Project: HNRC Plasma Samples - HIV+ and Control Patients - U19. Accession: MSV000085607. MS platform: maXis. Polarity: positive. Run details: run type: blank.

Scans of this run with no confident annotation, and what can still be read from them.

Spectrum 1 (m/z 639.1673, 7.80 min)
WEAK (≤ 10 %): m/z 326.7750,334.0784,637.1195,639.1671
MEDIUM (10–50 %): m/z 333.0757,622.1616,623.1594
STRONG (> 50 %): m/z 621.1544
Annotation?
Tentative formulas, best first: C39H27O9+ 0.32. Neutral losses: H2O to 621.1544.

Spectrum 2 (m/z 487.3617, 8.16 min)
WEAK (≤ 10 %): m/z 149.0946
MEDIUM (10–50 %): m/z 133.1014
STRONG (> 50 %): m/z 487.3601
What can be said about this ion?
Ion C25H52NaO7+, likely [M+Na]+ of C25H52O7; structure open. Class: Organooxygen compounds. This ion alone may not settle the call.
Fragment ions: 487.3601 C25H52NaO7+ precursor; 133.1014 C10H13+

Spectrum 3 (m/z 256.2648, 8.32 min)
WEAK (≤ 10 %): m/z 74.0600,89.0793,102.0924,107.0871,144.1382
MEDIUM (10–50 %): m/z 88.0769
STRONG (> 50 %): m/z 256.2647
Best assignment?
The ion is C16H34NO+. A better scan would help confirm this.

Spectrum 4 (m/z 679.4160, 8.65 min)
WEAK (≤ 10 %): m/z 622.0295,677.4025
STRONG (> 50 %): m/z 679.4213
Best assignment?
The ion is C39H60NaO8+. This ion alone may not settle the call.

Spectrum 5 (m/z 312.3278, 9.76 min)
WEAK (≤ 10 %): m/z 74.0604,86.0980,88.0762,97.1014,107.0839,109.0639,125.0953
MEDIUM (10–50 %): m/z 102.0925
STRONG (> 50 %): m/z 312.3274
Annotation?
Best ion formula, uncertain: C20H42NO+.

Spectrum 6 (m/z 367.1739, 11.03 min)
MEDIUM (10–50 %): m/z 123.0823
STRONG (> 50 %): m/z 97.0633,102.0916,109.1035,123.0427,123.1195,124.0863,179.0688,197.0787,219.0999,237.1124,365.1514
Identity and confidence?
Best ion formula, uncertain: C17H28NaO7+. The call may need more than this one scan.

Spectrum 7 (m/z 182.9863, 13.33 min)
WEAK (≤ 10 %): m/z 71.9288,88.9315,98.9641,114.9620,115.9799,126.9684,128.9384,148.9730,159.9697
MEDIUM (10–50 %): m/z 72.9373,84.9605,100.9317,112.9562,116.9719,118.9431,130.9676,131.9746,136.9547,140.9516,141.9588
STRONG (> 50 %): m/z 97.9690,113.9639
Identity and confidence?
Likely inorganic or metal-containing ion.
